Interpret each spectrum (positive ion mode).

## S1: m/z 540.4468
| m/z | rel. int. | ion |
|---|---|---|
| 81.0704 | 155 | C6H9+ |
| 83.0862 | 178 | C6H11+ |
| 85.1018 | 103 | C6H13+ |
| 89.0603 | 766 |  |
| 95.0861 | 151 | C7H11+ |
| 97.1017 | 74 | C7H13+ |
| 109.1014 | 60 | C8H13+ |
| 133.0862 | 470 |  |
| 177.1123 | 98 |  |
| 254.2856 | 53 | C17H36N+ |
| 256.2635 | 452 | C16H34NO+ |
| 266.2840 | 395 |  |
| 268.1794 | 63 |  |
| 284.2947 | 592 | C18H38NO+ |
| 327.2007 | 81 |  |
| 490.3045 | 62 |  |
| 522.5245 | 999 |  |
| 523.4197 | 102 |  |
-> Composition C28H62NO8+; not identified further. Class: Organooxygen compounds. RT 11.3 min.

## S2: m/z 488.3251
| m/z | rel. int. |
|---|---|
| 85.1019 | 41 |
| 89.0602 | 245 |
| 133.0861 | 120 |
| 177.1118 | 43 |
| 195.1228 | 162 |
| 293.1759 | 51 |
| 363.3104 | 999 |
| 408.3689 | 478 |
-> Neutral losses: SO3 to 408.3689. Low-mass fragments fit 133.0861 C6H13O3+, 89.0602 C4H9O2+. No confident formula. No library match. RT 11.3 min.

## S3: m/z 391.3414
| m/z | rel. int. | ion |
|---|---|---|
| 85.1018 | 164 | C6H13+ |
| 89.0603 | 999 |  |
| 107.0706 | 43 | C4H11O3+ |
| 133.0860 | 335 |  |
| 149.0234 | 402 |  |
| 151.0967 | 53 | C6H15O4+ |
| 177.1123 | 57 |  |
| 195.1227 | 145 | C8H19O5+ |
-> [M+H]+ of C22H46O5; probably 2-[2-[2-(2-tetradecoxyethoxy)ethoxy]ethoxy]ethanol, CCCCCCCCCCCCCCOCCOCCOCCOCCO or a near isomer. Class: Organooxygen compounds. RT 11.3 min.
Chance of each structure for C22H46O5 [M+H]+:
  2-[2-[2-(2-tetradecoxyethoxy)ethoxy]ethoxy]ethanol, CCCCCCCCCCCCCCOCCOCCOCCOCCO, p=71%
  not listed, p=29%

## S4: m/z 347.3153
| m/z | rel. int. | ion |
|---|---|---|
| 85.1018 | 150 | C6H13+ |
| 89.0603 | 999 |  |
| 107.0708 | 56 | C4H11O3+ |
| 133.0861 | 177 |  |
| 151.0966 | 324 | C6H15O4+ |
-> [M+H]+ of C20H42O4; probably 2-[2-(2-tetradecoxyethoxy)ethoxy]ethanol, CCCCCCCCCCCCCCOCCOCCOCCO or a near isomer. Class: Organooxygen compounds. RT 11.3 min.
Chance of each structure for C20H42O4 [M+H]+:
  2-[2-(2-tetradecoxyethoxy)ethoxy]ethanol, CCCCCCCCCCCCCCOCCOCCOCCO, p=72%
  not listed, p=28%

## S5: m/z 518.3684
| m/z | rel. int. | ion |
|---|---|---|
| 81.0705 | 92 | C6H9+ |
| 83.0860 | 54 | C6H11+ |
| 89.0602 | 53 |  |
| 95.0858 | 105 | C7H11+ |
| 97.1016 | 91 | C7H13+ |
| 109.1015 | 53 | C8H13+ |
| 125.0967 | 52 | C8H13O+ |
| 159.0652 | 999 | C7H11O4+ |
| 189.1132 | 55 | C9H17O4+ |
| 227.1279 | 85 | C12H19O4+ |
| 245.1385 | 83 | C12H21O5+ |
| 265.2531 | 78 | C18H33O+ |
| 313.2740 | 135 | C19H37O3+ |
| 314.0010 | 50 |  |
| 355.2864 | 61 | C21H39O4+ |
| 381.2995 | 521 |  |
| 421.3550 | 68 | C23H49O6+ |
| 483.3660 | 68 |  |
-> [M+NH4]+ of C27H48O8; a weak lead is 2,3-diacetyloxypropyl 12-acetyloxyoctadecanoate, CCCCCCC(CCCCCCCCCCC(=O)OCC(COC(C)=O)OC(C)=O)OC(C)=O or something close to it. RT 11.3 min.
Chance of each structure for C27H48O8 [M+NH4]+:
  2,3-diacetyloxypropyl 12-acetyloxyoctadecanoate, CCCCCCC(CCCCCCCCCCC(=O)OCC(COC(C)=O)OC(C)=O)OC(C)=O, p=23%
  2,3-diacetyloxypropyl 9-acetyloxyoctadecanoate, CCCCCCCCCC(CCCCCCCC(=O)OCC(COC(C)=O)OC(C)=O)OC(C)=O, p=8%
  2,3-diacetyloxypropyl 10-acetyloxyoctadecanoate, CCCCCCCCC(CCCCCCCCC(=O)OCC(COC(C)=O)OC(C)=O)OC(C)=O, p=8%
  1,3-diacetyloxypropan-2-yl 10-acetyloxyoctadecanoate, CCCCCCCCC(CCCCCCCCC(=O)OC(COC(C)=O)COC(C)=O)OC(C)=O, p=6%
  1,3-diacetyloxypropan-2-yl 9-acetyloxyoctadecanoate, CCCCCCCCCC(CCCCCCCC(=O)OC(COC(C)=O)COC(C)=O)OC(C)=O, p=5%
  not listed, p=50%

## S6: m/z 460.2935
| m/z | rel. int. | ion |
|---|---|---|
| 85.1018 | 145 | C6H13+ |
| 89.0603 | 937 | C4H9O2+ |
| 107.0707 | 56 | C4H11O3+ |
| 133.0860 | 416 | C6H13O3+ |
| 151.0965 | 64 | C6H15O4+ |
| 177.1122 | 97 | C8H17O4+ |
| 195.1228 | 388 | C8H19O5+ |
| 257.2476 | 48 | C16H33O2+ |
| 363.3105 | 999 | C20H43O5+ |
-> [M+NH4]+ of C20H42O8S; probably CCCCCCCCCCCCOCCOCCOCCOCCOS(=O)(=O)O or a near isomer. Class: Organic sulfuric acids and derivatives. RT 11.3 min.
Chance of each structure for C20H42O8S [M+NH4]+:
  CCCCCCCCCCCCOCCOCCOCCOCCOS(=O)(=O)O, p=75%
  not listed, p=25%

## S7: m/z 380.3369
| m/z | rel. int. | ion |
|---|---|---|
| 85.1017 | 163 | C6H13+ |
| 89.0603 | 999 |  |
| 107.0707 | 57 | C4H11O3+ |
| 133.0861 | 440 |  |
| 151.0971 | 52 | C6H15O4+ |
| 177.1123 | 103 |  |
| 195.1228 | 377 | C8H19O5+ |
| 257.2478 | 40 |  |
| 363.3105 | 423 | C20H43O5+ |
-> [M+NH4]+ of C20H42O5; probably 3,6,9,12-Tetraoxatetracosan-1-ol, CCCCCCCCCCCCOCCOCCOCCOCCO or a near isomer. Class: Organooxygen compounds. RT 11.4 min.
Chance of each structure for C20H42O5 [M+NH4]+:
  3,6,9,12-Tetraoxatetracosan-1-ol, CCCCCCCCCCCCOCCOCCOCCOCCO, p=83%
  2-[2-[2-[2-(3-methylundecoxy)ethoxy]ethoxy]ethoxy]ethanol, CCCCCCCCC(C)CCOCCOCCOCCOCCO, p=6%
  not listed, p=11%

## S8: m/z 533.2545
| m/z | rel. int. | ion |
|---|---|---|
| 89.0601 | 55 |  |
| 133.0853 | 47 |  |
| 313.9858 | 56 |  |
| 487.2461 | 45 |  |
| 500.2191 | 108 |  |
| 505.2542 | 65 |  |
| 515.2443 | 999 | C33H31N4O2+ |
| 533.2540 | 973 | precursor |
-> Ion formula probably C33H33N4O3+. This ion alone may not settle the call. RT 11.4 min.

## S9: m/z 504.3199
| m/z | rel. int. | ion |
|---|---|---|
| 85.1017 | 161 | C6H13+ |
| 89.0602 | 999 | C4H9O2+ |
| 133.0860 | 572 | C6H13O3+ |
| 151.0965 | 41 | C6H15O4+ |
| 177.1121 | 100 | C8H17O4+ |
| 239.1488 | 255 | C10H23O6+ |
| 257.2474 | 60 | C16H33O2+ |
| 407.3365 | 683 |  |
-> [M+NH4]+ of C22H46O9S; probably C12-alkyl-5-ethoxy-sulfate, CCCCCCCCCCCCOCCOCCOCCOCCOCCOS(=O)(=O)O or a near isomer. Class: Organic sulfuric acids and derivatives. RT 11.4 min.
Chance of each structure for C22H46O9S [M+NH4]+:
  C12-alkyl-5-ethoxy-sulfate, CCCCCCCCCCCCOCCOCCOCCOCCOCCOS(=O)(=O)O, p=74%
  not listed, p=26%

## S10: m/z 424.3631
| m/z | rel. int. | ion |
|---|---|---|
| 85.1018 | 159 | C6H13+ |
| 89.0603 | 999 |  |
| 133.0860 | 551 |  |
| 151.0965 | 44 | C6H15O4+ |
| 177.1122 | 101 |  |
| 239.1489 | 213 | C10H23O6+ |
| 257.2473 | 44 |  |
| 407.3367 | 240 | C22H47O6+ |
-> [M+NH4]+ of C22H46O6; probably Laureth-5, CCCCCCCCCCCCOCCOCCOCCOCCOCCO or a near isomer. Class: Organooxygen compounds. RT 11.4 min.
Chance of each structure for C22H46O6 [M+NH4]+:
  Laureth-5, CCCCCCCCCCCCOCCOCCOCCOCCOCCO, p=82%
  not listed, p=18%

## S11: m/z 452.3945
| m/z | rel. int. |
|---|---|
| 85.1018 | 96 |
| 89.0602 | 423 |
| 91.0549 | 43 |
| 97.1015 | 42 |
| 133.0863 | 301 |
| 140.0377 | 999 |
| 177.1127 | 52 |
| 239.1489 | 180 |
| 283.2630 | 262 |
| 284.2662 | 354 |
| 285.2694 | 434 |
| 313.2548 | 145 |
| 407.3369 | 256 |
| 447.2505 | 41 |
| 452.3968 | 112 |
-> Composition C24H54NO6+; not identified further. This scan alone may not settle the call. Much of the strong signal is not assigned to this ion. RT 11.4 min.

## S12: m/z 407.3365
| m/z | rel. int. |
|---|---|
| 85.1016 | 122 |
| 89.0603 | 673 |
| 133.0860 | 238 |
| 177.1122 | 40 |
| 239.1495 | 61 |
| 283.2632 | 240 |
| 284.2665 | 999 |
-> Composition C22H47O6+; not identified further. Much of the strong signal is not assigned to this ion. RT 11.4 min.

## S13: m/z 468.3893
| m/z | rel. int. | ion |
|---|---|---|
| 85.1018 | 151 | C6H13+ |
| 89.0603 | 999 |  |
| 133.0861 | 464 |  |
| 177.1121 | 115 |  |
| 257.2476 | 54 | C16H33O2+ |
| 283.1750 | 118 |  |
| 451.3629 | 152 | C24H51O7+ |
-> C24H54NO7+; most likely C24H50O7 as [M+NH4]+. No structure assigned. Class: Organooxygen compounds. RT 11.5 min.
Chance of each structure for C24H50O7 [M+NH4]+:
  Hexaethylene glycol monododecyl ether, CCCCCCCCCCCCOCCOCCOCCOCCOCCOCCO, p=38%
  CCCCCCCCCCC(C)OCCOCCOCCOCCOCCOCCO (in silico), p=5%
  not listed, p=57%

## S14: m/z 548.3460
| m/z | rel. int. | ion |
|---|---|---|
| 85.1017 | 164 | C6H13+ |
| 89.0602 | 999 | C4H9O2+ |
| 133.0860 | 531 | C6H13O3+ |
| 177.1121 | 152 | C8H17O4+ |
| 257.2473 | 88 |  |
| 283.1751 | 149 | C12H27O7+ |
| 301.2732 | 40 |  |
| 451.3628 | 556 |  |
| 468.3897 | 58 |  |
-> [M+NH4]+ of C24H50O10S; a weak lead is CCCCCCCCCCCCOCCOCCOCCOCCOCCOCCOS(=O)(=O)O or something close to it. Class: Organic sulfuric acids and derivatives. RT 11.5 min.
Chance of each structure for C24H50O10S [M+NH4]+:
  CCCCCCCCCCCCOCCOCCOCCOCCOCCOCCOS(=O)(=O)O, p=70%
  not listed, p=30%

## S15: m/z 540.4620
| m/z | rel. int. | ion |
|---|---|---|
| 76.0399 | 999 | C2H6NO2+ |
| 81.0705 | 163 | C6H9+ |
| 83.0861 | 174 | C6H11+ |
| 93.0705 | 68 | C7H9+ |
| 95.0861 | 223 | C7H11+ |
| 97.1015 | 135 | C7H13+ |
| 107.0859 | 72 | C8H11+ |
| 109.1015 | 250 | C8H13+ |
| 121.1013 | 174 | C9H13+ |
| 123.1170 | 126 | C9H15+ |
| 135.1170 | 201 | C10H15+ |
| 149.1324 | 195 | C11H17+ |
| 205.1950 | 187 | C15H25+ |
| 223.2054 | 152 | C15H27O+ |
| 252.2316 | 90 |  |
| 270.2427 | 97 | C16H32NO2+ |
| 298.2376 | 923 |  |
| 316.2484 | 291 | C17H34NO4+ |
-> [M+H]+ of C32H61NO5; a weak lead is CC(C)CCCCCCCCCCCC(=O)OC(CCCCCCCCCC(C)C)CC(=O)NCC(=O)O or something close to it. Class: Carboxylic acids and derivatives. RT 11.5 min.
Chance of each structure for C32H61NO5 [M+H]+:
  CC(C)CCCCCCCCCCCC(=O)OC(CCCCCCCCCC(C)C)CC(=O)NCC(=O)O, p=36%
  2-(8-pentadecanoyloxypentadecanoylamino)acetic acid, CCCCCCCCCCCCCCC(=O)OC(CCCCCCC)CCCCCCC(=O)NCC(=O)O, p=6%
  CC(C)CCCCCCCCCCC(=O)OC(CCCCCCCCCCC(C)C)CC(=O)NCC(=O)O, p=4%
  not listed, p=54%

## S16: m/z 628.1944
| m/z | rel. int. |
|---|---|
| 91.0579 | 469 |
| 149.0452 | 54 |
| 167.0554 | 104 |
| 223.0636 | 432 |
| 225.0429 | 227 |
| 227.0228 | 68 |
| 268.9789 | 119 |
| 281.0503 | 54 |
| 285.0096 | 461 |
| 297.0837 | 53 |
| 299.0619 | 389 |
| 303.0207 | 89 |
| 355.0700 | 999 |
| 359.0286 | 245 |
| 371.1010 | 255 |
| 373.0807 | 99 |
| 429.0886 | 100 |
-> Reads as siloxane background ion. RT 11.5 min.

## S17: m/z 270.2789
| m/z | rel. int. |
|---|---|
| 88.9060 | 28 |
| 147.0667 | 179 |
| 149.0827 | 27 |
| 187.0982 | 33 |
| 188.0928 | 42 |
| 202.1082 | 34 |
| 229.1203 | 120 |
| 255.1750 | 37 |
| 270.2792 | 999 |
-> Reads as siloxane background ion. RT 11.5 min.

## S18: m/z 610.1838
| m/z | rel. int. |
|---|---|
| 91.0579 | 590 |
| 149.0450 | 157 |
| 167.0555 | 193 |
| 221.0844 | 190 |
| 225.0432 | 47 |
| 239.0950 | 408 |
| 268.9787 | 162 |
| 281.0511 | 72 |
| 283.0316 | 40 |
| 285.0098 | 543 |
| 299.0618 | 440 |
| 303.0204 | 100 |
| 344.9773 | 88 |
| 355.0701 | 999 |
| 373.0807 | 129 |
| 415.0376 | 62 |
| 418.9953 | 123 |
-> Reads as siloxane background ion. RT 11.5 min.

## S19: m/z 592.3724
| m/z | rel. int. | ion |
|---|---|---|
| 85.1018 | 165 | C6H13+ |
| 89.0603 | 999 | C4H9O2+ |
| 97.1016 | 47 | C7H13+ |
| 117.0914 | 53 | C6H13O2+ |
| 124.0065 | 57 |  |
| 133.0861 | 598 | C6H13O3+ |
| 177.1121 | 176 | C8H17O4+ |
| 257.2477 | 86 | C16H33O2+ |
| 301.2742 | 74 | C18H37O3+ |
| 327.2016 | 146 | C14H31O8+ |
| 334.2411 | 160 |  |
| 352.2515 | 98 |  |
| 495.3892 | 477 | C26H55O8+ |
| 512.4168 | 145 |  |
-> [M+NH4]+ of C26H54O11S; a weak lead is CCCCCCCCCCCCOCCOCCOCCOCCOCCOCCOCCOS(=O)(=O)O or something close to it. Class: Organic sulfuric acids and derivatives. RT 11.5 min.
Chance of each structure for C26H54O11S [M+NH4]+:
  CCCCCCCCCCCCOCCOCCOCCOCCOCCOCCOCCOS(=O)(=O)O, p=57%
  not listed, p=43%

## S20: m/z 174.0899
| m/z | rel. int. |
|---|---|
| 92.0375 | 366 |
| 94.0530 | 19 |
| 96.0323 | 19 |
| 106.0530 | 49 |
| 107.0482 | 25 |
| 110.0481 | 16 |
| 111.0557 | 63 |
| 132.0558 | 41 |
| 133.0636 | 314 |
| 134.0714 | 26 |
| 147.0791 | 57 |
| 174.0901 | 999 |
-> Neutral losses: HCN to 147.0791. Low-mass fragments fit 134.0714 C7H8N3+, 132.0558 C7H6N3+. No confident formula. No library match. RT 11.5 min.

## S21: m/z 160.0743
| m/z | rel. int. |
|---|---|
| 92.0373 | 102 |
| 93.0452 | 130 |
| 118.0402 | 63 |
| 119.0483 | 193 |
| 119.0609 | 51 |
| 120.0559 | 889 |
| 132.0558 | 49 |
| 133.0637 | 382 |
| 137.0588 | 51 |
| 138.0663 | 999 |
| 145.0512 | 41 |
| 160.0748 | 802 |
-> Neutral losses: HCN to 133.0637. Low-mass fragments fit 120.0559 C6H6N3+, 119.0609 C7H7N2+, 118.0402 C6H4N3+, 93.0452 C5H5N2+. No confident formula. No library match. RT 11.5 min.

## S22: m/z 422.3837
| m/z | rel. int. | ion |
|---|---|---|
| 85.1018 | 145 | C6H13+ |
| 89.0603 | 999 |  |
| 97.1018 | 42 | C7H13+ |
| 107.0707 | 75 | C4H11O3+ |
| 133.0861 | 470 |  |
| 151.0966 | 79 | C6H15O4+ |
| 177.1122 | 102 |  |
| 195.1228 | 404 | C8H19O5+ |
| 405.3576 | 308 | C23H49O5+ |
| 422.3795 | 45 |  |
-> [M+NH4]+ of C23H48O5; a weak lead is 2-[2-[2-(2-pentadecoxyethoxy)ethoxy]ethoxy]ethanol, CCCCCCCCCCCCCCCOCCOCCOCCOCCO or something close to it. Class: Organooxygen compounds. RT 11.6 min.
Chance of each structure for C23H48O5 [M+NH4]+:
  2-[2-[2-(2-pentadecoxyethoxy)ethoxy]ethoxy]ethanol, CCCCCCCCCCCCCCCOCCOCCOCCOCCO, p=52%
  not listed, p=48%

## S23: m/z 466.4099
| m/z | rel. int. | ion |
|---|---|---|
| 85.1017 | 183 | C6H13+ |
| 87.0447 | 41 | C4H7O2+ |
| 89.0603 | 999 |  |
| 97.1020 | 46 | C7H13+ |
| 133.0861 | 587 |  |
| 151.0972 | 60 | C6H15O4+ |
| 177.1125 | 88 |  |
| 239.1489 | 260 | C10H23O6+ |
| 299.2949 | 47 |  |
| 386.2982 | 80 |  |
| 449.3842 | 236 | C25H53O6+ |
-> [M+NH4]+ of C25H52O6; a weak lead is CCCCCCCCCCCCCCCOCCOCCOCCOCCOCCO or something close to it. Class: Organooxygen compounds. RT 11.6 min.
Chance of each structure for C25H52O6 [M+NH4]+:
  CCCCCCCCCCCCCCCOCCOCCOCCOCCOCCO, p=53%
  not listed, p=47%

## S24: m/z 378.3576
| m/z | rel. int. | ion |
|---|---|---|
| 85.1017 | 165 | C6H13+ |
| 89.0603 | 999 |  |
| 107.0706 | 63 | C4H11O3+ |
| 133.0861 | 316 |  |
| 151.0966 | 674 | C6H15O4+ |
| 361.3314 | 137 | C21H45O4+ |
-> [M+NH4]+ of C21H44O4; a weak lead is 2-[2-(2-pentadecoxyethoxy)ethoxy]ethanol, CCCCCCCCCCCCCCCOCCOCCOCCO or something close to it. Class: Organooxygen compounds. RT 11.6 min.
Chance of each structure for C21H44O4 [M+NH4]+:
  2-[2-(2-pentadecoxyethoxy)ethoxy]ethanol, CCCCCCCCCCCCCCCOCCOCCOCCO, p=66%
  not listed, p=34%

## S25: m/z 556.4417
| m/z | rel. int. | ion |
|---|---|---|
| 85.1018 | 167 | C6H13+ |
| 87.0447 | 54 | C4H7O2+ |
| 89.0603 | 999 | C4H9O2+ |
| 97.1018 | 45 | C7H13+ |
| 117.0915 | 71 | C6H13O2+ |
| 133.0861 | 507 | C6H13O3+ |
| 177.1123 | 135 | C8H17O4+ |
| 257.2479 | 52 | C16H33O2+ |
| 301.2738 | 44 | C18H37O3+ |
| 371.2276 | 41 | C16H35O9+ |
| 539.4149 | 64 |  |
-> [M+NH4]+ of C28H58O9; a weak lead is Octaethylene glycol monododecyl ether, CCCCCCCCCCCCOCCOCCOCCOCCOCCOCCOCCOCCO or something close to it. Class: Organooxygen compounds. RT 11.6 min.
Chance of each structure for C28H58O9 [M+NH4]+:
  Octaethylene glycol monododecyl ether, CCCCCCCCCCCCOCCOCCOCCOCCOCCOCCOCCOCCO, p=35%
  not listed, p=65%

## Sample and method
Source given for the study: environmental samples
Mass spectrometer: Q Exactive
Preparation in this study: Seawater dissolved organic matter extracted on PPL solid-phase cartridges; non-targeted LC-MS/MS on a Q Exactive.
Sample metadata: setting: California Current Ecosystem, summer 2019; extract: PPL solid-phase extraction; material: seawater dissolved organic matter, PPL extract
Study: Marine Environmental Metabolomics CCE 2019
